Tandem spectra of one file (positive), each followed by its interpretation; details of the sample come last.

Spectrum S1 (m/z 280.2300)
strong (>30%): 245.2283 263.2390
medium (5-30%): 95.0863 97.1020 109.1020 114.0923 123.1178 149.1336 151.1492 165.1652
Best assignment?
By mass alone: 165.1652 C12H21+, 151.1492 C11H19+, 149.1336 C11H17+, 123.1178 C9H15+, 114.0923 C6H12NO+. Formula: undetermined. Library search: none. Retention time: 32.1 min.

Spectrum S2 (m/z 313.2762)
strong (>30%): 95.0865 [C7H11+] 109.1022 [C8H13+] 313.2767 [C19H37O3+ (precursor)]
medium (5-30%): 97.1021 [C7H13+] 103.0763 [C5H11O2+] 123.1180 [C9H15+] 175.0171 239.2391 [C16H31O+] 257.2499 [C16H33O2+] 294.9948
Which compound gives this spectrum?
Probably MG 16:0, C19H38O4, as [M+H-H2O]+. Retention time: 30.5 min.

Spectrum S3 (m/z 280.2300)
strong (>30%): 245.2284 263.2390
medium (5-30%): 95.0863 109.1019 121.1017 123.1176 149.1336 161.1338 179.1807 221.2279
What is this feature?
By mass alone: 161.1338 C12H17+, 149.1336 C11H17+. Formula: undetermined. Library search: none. Retention time: 31.0 min.

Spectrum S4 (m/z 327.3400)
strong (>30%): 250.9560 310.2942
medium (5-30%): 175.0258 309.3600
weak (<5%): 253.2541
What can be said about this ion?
Tentative composition C20H43N2O+. A better scan would help confirm this. Some main peaks are unassigned, so the spectrum may be mixed. Retention time: 32.0 min.

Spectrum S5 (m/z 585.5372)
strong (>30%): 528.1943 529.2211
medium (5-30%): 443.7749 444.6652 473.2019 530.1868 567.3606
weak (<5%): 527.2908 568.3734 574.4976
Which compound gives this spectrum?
Tentative composition C36H70N2NaO2+. This ion alone may not settle the call. Some main peaks are unassigned, so the spectrum may be mixed. Retention time: 30.7 min.

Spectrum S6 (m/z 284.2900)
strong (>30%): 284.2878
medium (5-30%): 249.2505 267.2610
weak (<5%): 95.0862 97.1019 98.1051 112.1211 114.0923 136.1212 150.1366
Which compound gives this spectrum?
Formula: undetermined. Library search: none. Retention time: 31.7 min.

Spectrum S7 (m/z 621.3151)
strong (>30%): 509.2569 565.2880 [C30H47O6P2+]
medium (5-30%): 241.1818 [C14H25O3+] 271.1999 279.1314 335.1765 [C12H33O6P2+] 433.1895 453.2294
weak (<5%): 215.1327 377.1422
Which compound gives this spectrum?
Ion C33H51O7P2+, likely [M+H]+ of C33H50O7P2; structure open. Likely class: Benzene and substituted derivatives. A better scan would help confirm this. Retention time: 32.2 min.
Structure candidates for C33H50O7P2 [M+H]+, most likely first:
- CC(C)(C)c1ccc(OP2OCC3(CO2)COP(=O)(Oc2ccc(C(C)(C)C)cc2C(C)(C)C)OC3)c(C(C)(C)C)c1 0.29
- CC(C)(C)c1ccc(OP2(=O)OCC3(CO2)COP(=O)(c2ccc(C(C)(C)C)cc2C(C)(C)C)OC3)c(C(C)(C)C)c1 (in silico) 0.03
- none of these 0.68

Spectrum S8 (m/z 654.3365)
strong (>30%): 525.1775 581.2482 [C29H43O8P2+] 637.3096 [C33H51O8P2+]
medium (5-30%): 393.0916
weak (<5%): 307.7296 486.7268 577.5251
What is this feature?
Ion C33H54NO8P2+, likely [M+NH4]+ of C33H50O8P2; structure open. A better scan would help confirm this. Retention time: 29.6 min.
Structure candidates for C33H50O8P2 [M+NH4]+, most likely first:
- CC(C)(C)c1ccc(OP2(=O)OCC3(CO2)COP(=O)(Oc2ccc(C(C)(C)C)cc2C(C)(C)C)OC3)c(C(C)(C)C)c1 0.28
- none of these 0.72

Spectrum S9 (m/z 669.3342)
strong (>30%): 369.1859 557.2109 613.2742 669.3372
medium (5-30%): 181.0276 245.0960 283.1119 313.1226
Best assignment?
Tentative formulas, best first: C41H46N2NaO5+ (score 0.25, explains 97%). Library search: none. Retention time: 31.4 min.

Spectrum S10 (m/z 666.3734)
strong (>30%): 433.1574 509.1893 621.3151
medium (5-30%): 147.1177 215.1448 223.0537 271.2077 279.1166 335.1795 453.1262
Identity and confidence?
Losses from the precursor: C2H7N to 621.3151. By mass alone: 147.1177 C11H15+. Tentative formulas, best first: C35H58NO7P2+ (score 0.34, explains 100%). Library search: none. Retention time: 32.5 min.

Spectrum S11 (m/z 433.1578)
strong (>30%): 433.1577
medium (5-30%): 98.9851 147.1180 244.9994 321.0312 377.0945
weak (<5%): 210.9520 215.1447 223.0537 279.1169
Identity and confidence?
Losses from the precursor: C4H8 to 377.0945. By mass alone: 147.1180 C11H15+. Tentative formulas, best first: C24H27NaO4P+ (score 0.09, explains 90%). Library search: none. Retention time: 32.6 min.

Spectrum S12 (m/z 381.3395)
strong (>30%): 95.0864 [C7H11+] 97.1021 [C7H13+] 98.9763 111.1178 [C8H15+] 291.2704 [C20H35O+] 320.2287 321.2320 327.2919 [C20H39O3+] 338.2396 339.2428
What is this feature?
Composition C24H45O3+; not identified further. Retention time: 32.8 min.

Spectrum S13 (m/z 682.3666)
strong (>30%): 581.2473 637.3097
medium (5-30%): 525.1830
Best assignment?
Losses from the precursor: C2H7N to 637.3097. Tentative formulas, best first: C35H56NO10S+ (score 0.40, explains 83%). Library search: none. Retention time: 29.8 min.

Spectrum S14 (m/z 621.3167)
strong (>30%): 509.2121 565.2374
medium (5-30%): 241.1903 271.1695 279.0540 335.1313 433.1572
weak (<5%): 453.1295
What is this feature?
Composition C33H51O7P2+; not identified further. A better scan would help confirm this. Some main peaks are unassigned, so the spectrum may be mixed. Retention time: 29.1 min.

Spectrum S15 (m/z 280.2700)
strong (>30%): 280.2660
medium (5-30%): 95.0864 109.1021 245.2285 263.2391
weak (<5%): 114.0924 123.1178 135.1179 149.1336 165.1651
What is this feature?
Formula: undetermined. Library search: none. Retention time: 29.7 min.

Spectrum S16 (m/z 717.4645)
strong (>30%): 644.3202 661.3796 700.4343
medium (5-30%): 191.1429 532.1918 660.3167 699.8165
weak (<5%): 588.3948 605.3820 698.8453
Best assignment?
Tentative composition C42H61N4O6+. A better scan would help confirm this. Retention time: 29.9 min.

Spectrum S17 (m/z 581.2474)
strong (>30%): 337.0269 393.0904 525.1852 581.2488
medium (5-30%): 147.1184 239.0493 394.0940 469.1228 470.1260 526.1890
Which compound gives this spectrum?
Losses from the precursor: C4H8 to 525.1852. By mass alone: 147.1184 C11H15+. Formula: undetermined. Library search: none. Retention time: 30.5 min.

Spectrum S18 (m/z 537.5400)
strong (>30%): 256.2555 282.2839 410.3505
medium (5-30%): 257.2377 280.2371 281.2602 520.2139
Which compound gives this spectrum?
Composition C34H69N2O2+; not identified further. A better scan would help confirm this. Some main peaks are unassigned, so the spectrum may be mixed. Retention time: 29.6 min.

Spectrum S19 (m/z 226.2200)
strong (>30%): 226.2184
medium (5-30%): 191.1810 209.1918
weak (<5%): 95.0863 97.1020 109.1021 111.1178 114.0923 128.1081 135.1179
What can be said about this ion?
Formula: undetermined. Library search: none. Retention time: 30.7 min.

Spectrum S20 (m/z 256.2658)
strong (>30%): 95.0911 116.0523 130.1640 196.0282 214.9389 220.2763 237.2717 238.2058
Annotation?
Tentative composition C16H34NO+. Some main peaks are unassigned, so the spectrum may be mixed. Retention time: 32.5 min.

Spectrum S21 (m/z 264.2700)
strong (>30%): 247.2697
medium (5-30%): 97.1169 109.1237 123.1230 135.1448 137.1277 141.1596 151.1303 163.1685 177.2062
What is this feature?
Tentative composition C18H34N+. This ion alone may not settle the call. Some main peaks are unassigned, so the spectrum may be mixed. Retention time: 30.8 min.

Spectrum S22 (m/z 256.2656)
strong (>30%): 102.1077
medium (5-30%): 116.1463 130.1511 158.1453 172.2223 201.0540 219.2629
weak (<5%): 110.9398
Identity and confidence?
Tentative composition C16H34NO+. Retention time: 29.4 min.

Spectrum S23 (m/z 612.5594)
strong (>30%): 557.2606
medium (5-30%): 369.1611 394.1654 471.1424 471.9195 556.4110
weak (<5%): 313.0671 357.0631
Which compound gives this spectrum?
Tentative composition C37H74NO5+. A better scan would help confirm this. Some main peaks are unassigned, so the spectrum may be mixed. Retention time: 31.9 min.

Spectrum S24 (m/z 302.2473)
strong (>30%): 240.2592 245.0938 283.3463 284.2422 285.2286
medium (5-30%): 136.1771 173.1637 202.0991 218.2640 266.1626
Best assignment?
Tentative composition C18H33NNaO+. This ion alone may not settle the call. Retention time: 29.8 min.

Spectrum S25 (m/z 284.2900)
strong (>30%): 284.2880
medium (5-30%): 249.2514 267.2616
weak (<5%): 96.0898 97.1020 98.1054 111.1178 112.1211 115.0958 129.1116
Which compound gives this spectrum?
Losses from the precursor: H2O + NH3 to 249.2514. Formula: undetermined. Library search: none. Retention time: 30.7 min.

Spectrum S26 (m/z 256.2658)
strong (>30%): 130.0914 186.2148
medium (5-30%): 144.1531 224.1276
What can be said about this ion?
Tentative composition C16H34NO+. Some main peaks are unassigned, so the spectrum may be mixed. Retention time: 30.4 min.

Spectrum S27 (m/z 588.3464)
strong (>30%): 370.1769 [C18H25N3NaO4+] 588.3460 [C33H47N3NaO5+ (precursor)]
medium (5-30%): 152.0079 [C3H3N3NaO3+] 219.1761 [C15H23O+ (piece *Cc1cc(C(C)(C)C)c(O)c(C(C)(C)C)c1)] 241.1583 [C15H22NaO+]
What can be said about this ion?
Likely CC(C)(C)c1cc(Cn2c(=O)[nH]c(=O)n(Cc3cc(C(C)(C)C)c(O)c(C(C)(C)C)c3)c2=O)cc(C(C)(C)C)c1O (C33H47N3O5, [M+Na]+). Likely class: Benzene and substituted derivatives. Retention time: 29.1 min.
Structure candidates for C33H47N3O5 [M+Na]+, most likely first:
- CC(C)(C)c1cc(Cn2c(=O)[nH]c(=O)n(Cc3cc(C(C)(C)C)c(O)c(C(C)(C)C)c3)c2=O)cc(C(C)(C)C)c1O 0.75
- none of these 0.25

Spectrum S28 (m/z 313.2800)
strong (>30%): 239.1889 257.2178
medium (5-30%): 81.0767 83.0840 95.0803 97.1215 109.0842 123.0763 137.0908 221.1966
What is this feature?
Losses from the precursor: C4H8 to 257.2178. Formula: undetermined. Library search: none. Retention time: 31.8 min.

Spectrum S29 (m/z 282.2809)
strong (>30%): 282.2816 [C18H36NO+ (precursor)]
medium (5-30%): 95.0864 [C7H11+] 97.1021 [C7H13+] 111.1179 [C8H15+] 114.0924 [C6H12NO+] 128.1081 [C7H14NO+] 135.1179 [C10H15+] 149.1337 [C11H17+] 247.2441 [C18H31+] 265.2550 [C18H33O+]
What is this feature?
Tentatively the lipid FA 18:1 amide (C18H35NO, [M+H]+). Retention time: 31.1 min.

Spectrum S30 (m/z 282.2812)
strong (>30%): 247.2441 [C18H31+] 282.2814 [C18H36NO+ (precursor)]
medium (5-30%): 95.0864 [C7H11+] 97.1020 [C7H13+] 111.1178 [C8H15+] 114.0923 [C6H12NO+] 128.1080 [C7H14NO+] 135.1179 [C10H15+] 149.1337 [C11H17+] 265.2549 [C18H33O+]
Best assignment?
Tentatively the lipid FA 18:1 amide (C18H35NO, [M+H]+). Retention time: 32.1 min.

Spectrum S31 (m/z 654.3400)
strong (>30%): 581.2454 [C29H43O8P2+] 637.3113 [C33H51O8P2+]
medium (5-30%): 388.6653 507.7574 525.1771 573.4130 582.0187 582.2323 634.0400
What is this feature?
Tentatively CC(C)(C)c1ccc(OP2(=O)OCC3(CO2)COP(=O)(Oc2ccc(C(C)(C)C)cc2C(C)(C)C)OC3)c(C(C)(C)C)c1 (C33H50O8P2, [M+NH4]+). Retention time: 30.6 min.
Structure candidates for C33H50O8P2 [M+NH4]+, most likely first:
- CC(C)(C)c1ccc(OP2(=O)OCC3(CO2)COP(=O)(Oc2ccc(C(C)(C)C)cc2C(C)(C)C)OC3)c(C(C)(C)C)c1 0.60
- none of these 0.40

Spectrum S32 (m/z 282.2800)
strong (>30%): 282.2820 [C18H36NO+ (precursor)]
medium (5-30%): 95.0864 [C7H11+] 97.1021 [C7H13+] 111.1179 [C8H15+] 114.0924 [C6H12NO+] 128.1081 [C7H14NO+] 135.1180 [C10H15+] 149.1337 [C11H17+] 247.2445 [C18H31+] 265.2554 [C18H33O+]
Which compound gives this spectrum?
Tentatively the lipid FA 18:1 amide (C18H35NO, [M+H]+). Retention time: 30.0 min.

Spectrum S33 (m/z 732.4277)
strong (>30%): 191.1446 [C13H19O+]
medium (5-30%): 135.0816 [C9H11O+] 149.0973 [C10H13O+] 165.0924 [C10H13O2+] 181.1237 [C11H17O2+] 223.1348 [C13H19O3+]
weak (<5%): 163.1496 [C12H19+] 676.3652 [C38H50N3O8+] 732.4285 [C42H58N3O8+ (precursor)]
Annotation?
Ion C42H58N3O8+, likely [M+H]+ of C42H57N3O8; structure open. Retention time: 29.2 min.
Structure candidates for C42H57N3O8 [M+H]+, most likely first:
- Cc1cc(C(C)(C)C)c(O)c(C)c1Cn1c(=O)n(Cc2c(C)cc(C(C)(C)C)c(O)c2C)c(=O)n(Cc2c(C)c(O)c(C(C)(C)CO)c(O)c2C)c1=O (in silico) 0.16
- none of these 0.84

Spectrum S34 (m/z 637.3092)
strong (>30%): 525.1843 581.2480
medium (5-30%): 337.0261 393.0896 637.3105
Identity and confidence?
Tentative formulas, best first: C33H49O10S+ (score 0.11, explains 96%). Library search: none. Retention time: 31.4 min.

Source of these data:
Organism: Mus musculus
Instrument: LTQ Orbitrap Velos
Preparation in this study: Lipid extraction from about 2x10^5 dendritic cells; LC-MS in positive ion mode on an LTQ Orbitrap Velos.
Material: dendritic cells
Method: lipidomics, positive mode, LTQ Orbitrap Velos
Time: 24 h
Treatment: West Nile virus wild type (WNV-NY)
Project: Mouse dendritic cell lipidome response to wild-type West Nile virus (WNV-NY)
